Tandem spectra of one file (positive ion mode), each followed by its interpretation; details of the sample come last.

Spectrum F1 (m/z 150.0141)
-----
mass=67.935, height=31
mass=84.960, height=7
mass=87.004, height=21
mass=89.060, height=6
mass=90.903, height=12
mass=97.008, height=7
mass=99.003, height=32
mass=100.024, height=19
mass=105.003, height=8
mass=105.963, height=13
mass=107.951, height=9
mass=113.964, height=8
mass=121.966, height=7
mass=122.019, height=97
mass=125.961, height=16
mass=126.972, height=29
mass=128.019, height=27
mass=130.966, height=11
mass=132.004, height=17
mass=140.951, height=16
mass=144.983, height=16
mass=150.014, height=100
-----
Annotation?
Neutral losses: H2O to 132.004, CO to 122.019. Formula: undetermined. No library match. Observed at 634 s.

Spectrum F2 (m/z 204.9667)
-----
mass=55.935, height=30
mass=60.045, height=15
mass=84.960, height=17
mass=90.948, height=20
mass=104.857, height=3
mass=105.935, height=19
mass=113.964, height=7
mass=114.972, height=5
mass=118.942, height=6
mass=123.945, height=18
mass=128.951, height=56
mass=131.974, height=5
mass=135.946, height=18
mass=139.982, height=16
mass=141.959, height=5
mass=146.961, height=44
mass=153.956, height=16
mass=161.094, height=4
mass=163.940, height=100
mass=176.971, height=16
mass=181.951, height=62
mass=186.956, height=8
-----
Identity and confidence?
Reads as inorganic or metal-containing ion. Observed at 654 s.

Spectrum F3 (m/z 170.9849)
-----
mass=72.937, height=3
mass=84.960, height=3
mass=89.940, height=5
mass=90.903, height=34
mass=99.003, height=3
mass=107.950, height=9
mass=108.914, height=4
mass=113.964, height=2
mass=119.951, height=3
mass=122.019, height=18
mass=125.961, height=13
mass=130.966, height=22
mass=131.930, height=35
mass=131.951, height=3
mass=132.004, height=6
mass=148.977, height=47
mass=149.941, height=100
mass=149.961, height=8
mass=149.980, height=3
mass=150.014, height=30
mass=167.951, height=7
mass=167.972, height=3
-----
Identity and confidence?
Reads as inorganic or metal-containing ion. Observed at 660 s.

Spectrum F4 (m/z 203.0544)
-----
mass=55.055, height=9 = C4H7+
mass=56.989, height=5
mass=60.045, height=12
mass=69.034, height=41 = C4H5O+
mass=73.932, height=6
mass=83.049, height=73 = C5H7O+
mass=93.070, height=8
mass=97.101, height=11
mass=107.086, height=8
mass=111.044, height=100 = C6H7O2+ (C2H4O4 lost)
mass=116.991, height=7
mass=128.951, height=7
mass=133.099, height=8
mass=139.039, height=9 = C7H7O3+ (CH2O2 + H2O lost)
mass=139.982, height=14
mass=143.027, height=8
mass=148.977, height=8
mass=157.075, height=8
mass=162.007, height=11
-----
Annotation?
C8H11O6+; most likely C8H10O6 as [M+H]+. No structure assigned. Observed at 695 s.

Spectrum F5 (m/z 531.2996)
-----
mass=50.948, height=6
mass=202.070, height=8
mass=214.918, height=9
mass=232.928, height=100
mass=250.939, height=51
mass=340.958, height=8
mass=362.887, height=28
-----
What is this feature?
Best ion formula, uncertain: C23H47O13+. A better scan would help confirm this. Much of the strong signal is not assigned to this ion. Observed at 633 s.

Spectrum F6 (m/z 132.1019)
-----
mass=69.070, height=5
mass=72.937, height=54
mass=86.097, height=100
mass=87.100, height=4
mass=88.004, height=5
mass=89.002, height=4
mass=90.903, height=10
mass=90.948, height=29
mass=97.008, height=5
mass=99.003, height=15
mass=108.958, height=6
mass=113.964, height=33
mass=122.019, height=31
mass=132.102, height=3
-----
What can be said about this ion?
[M+H]+ of C6H13NO2; a weak lead is Leucine, CC(C)CC(N)C(=O)O or something close to it. Much of the strong signal is not assigned to this ion. Observed at 714 s.

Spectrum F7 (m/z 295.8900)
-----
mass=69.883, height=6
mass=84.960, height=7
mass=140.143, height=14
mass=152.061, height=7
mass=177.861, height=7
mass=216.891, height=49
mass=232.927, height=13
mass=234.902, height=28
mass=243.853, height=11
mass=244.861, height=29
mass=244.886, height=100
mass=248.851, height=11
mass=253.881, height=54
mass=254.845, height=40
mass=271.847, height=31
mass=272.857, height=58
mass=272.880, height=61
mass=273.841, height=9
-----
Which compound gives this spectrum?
Reads as inorganic or metal-containing ion. Observed at 647 s.

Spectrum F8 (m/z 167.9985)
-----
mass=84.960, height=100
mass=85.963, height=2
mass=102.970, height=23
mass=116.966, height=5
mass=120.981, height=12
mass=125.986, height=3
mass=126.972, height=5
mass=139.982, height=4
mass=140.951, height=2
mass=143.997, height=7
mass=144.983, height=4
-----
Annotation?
Reads as inorganic or metal-containing ion. Observed at 666 s.

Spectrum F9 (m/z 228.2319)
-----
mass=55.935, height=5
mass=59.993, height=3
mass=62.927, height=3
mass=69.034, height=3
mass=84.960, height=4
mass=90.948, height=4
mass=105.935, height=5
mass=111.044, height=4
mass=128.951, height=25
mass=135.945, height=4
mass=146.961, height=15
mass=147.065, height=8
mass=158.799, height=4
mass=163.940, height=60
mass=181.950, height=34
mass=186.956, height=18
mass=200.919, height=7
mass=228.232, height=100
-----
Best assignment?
Reads as inorganic or metal-containing ion. Observed at 680 s.

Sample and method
Acquired on: Q Exactive
This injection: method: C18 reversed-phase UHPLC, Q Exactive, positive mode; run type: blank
Study: EMP 500 Metabolomics
